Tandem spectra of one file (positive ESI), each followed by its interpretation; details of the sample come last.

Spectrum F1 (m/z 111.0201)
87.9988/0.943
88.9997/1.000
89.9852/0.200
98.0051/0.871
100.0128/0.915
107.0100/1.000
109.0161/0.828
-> Ion formula probably C2H8O3P+. This scan alone may not settle the call. Much of the strong signal is not assigned to this ion. Retention 532 s.

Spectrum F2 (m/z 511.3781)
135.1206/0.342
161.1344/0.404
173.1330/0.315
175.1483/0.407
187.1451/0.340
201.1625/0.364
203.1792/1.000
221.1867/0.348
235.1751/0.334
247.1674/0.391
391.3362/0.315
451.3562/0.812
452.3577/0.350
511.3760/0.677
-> The ion is C33H51O4+. Retention 499 s.

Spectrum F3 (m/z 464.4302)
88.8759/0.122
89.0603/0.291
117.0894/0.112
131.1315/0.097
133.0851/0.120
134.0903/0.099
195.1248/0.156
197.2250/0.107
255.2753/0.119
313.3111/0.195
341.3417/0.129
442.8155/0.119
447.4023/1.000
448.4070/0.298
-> Ion formula probably C26H58NO5+. This scan alone may not settle the call. Estimated probability 0.71. Retention 536 s.
Peak assignments: 447.4023 = C26H55O5+ loss of NH3
Candidates for C26H54O5 [M+NH4]+, with the chance of each: 24% 2-[2-[2-(2-octadecoxyethoxy)ethoxy]ethoxy]ethanol, CCCCCCCCCCCCCCCCCCOCCOCCOCCOCCO | 76% none of these

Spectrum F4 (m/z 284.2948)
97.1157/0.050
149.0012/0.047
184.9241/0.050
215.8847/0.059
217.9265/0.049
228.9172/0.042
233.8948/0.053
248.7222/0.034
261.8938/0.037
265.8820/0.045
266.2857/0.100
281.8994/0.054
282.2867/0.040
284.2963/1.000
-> Ion formula probably C18H38NO+. Retention 527 s.

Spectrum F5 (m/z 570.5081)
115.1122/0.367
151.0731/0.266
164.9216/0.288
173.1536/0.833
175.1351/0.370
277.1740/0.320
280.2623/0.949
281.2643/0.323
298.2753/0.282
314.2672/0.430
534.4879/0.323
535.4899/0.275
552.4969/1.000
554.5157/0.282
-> Ion formula probably C34H68NO5+. This scan alone may not settle the call. Retention 540 s.

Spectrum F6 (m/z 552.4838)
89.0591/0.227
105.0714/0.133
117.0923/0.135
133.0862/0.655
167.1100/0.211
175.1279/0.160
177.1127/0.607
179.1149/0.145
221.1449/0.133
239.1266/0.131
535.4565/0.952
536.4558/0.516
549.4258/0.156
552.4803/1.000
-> C30H66NO7+; most likely C30H62O7 as [M+NH4]+. No structure assigned. Retention 534 s.

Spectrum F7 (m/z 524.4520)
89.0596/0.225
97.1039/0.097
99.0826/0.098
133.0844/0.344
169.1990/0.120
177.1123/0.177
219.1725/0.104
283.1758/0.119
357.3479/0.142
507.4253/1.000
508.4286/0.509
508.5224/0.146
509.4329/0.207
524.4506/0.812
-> C28H62NO7+; most likely C28H58O7 as [M+NH4]+. No structure assigned. Retention 497 s.

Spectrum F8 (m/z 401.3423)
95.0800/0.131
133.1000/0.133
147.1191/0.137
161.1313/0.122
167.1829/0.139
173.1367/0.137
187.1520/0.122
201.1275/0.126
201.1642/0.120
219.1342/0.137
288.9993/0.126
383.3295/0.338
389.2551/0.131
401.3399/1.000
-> The ion is C27H45O2+. Retention 508 s.

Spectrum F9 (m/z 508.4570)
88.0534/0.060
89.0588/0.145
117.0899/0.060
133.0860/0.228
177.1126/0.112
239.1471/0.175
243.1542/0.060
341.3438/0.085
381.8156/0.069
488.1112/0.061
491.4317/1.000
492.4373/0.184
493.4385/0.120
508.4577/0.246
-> Ion formula probably C28H62NO6+. Estimated probability 0.57. Retention 534 s.
Peak assignments: 508.4577 = C28H62NO6+ (precursor) | 491.4317 = C28H59O6+ loss of NH3
Candidates for C28H58O6 [M+NH4]+, with the chance of each: 29% 2-[2-[2-[2-(2-octadecoxyethoxy)ethoxy]ethoxy]ethoxy]ethanol, CCCCCCCCCCCCCCCCCCOCCOCCOCCOCCOCCO | 71% none of these

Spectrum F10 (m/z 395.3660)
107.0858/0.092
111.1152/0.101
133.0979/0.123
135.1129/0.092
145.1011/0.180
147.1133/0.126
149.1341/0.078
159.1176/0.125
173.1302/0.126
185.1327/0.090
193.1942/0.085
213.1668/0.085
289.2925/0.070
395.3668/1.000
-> Ion formula probably C29H47+. This scan alone may not settle the call. Retention 524 s.

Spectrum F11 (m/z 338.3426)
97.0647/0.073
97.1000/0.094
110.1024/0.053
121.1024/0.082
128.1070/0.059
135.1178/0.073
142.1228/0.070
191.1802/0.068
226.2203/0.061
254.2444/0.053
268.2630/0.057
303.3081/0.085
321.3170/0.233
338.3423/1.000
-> The ion is C22H44NO+. Retention 521 s.

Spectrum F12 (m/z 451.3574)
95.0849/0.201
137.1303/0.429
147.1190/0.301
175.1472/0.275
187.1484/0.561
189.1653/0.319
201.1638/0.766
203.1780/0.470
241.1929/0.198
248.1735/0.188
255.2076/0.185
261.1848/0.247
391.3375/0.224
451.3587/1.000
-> The ion is C31H47O2+. Retention 499 s.

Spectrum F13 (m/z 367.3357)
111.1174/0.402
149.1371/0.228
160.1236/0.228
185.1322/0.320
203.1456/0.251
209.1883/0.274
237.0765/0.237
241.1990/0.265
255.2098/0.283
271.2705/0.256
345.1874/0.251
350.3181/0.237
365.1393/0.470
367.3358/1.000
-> Ion formula probably C27H43+. This scan alone may not settle the call. Much of the strong signal is not assigned to this ion. Retention 496 s.

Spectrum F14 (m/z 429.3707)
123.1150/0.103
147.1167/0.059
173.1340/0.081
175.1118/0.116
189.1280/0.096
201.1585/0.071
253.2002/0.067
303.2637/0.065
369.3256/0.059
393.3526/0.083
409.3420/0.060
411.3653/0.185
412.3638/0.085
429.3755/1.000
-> Fragments with one fitting formula: 147.1167 C11H15+. Retention 533 s.

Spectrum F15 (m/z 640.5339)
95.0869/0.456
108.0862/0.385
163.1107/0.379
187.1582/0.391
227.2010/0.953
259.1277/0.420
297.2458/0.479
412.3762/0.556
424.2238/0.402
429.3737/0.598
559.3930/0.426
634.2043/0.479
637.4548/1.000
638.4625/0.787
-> Ion formula probably C34H74NO9+. This scan alone may not settle the call. Retention 533 s.

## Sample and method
Source: Homo sapiens
MS platform: maXis
This injection: clinical group: psoriasis; extract: ethanol-water (1:1); method: C18 reverse phase, ESI positive, maXis; material: skin swab
Study: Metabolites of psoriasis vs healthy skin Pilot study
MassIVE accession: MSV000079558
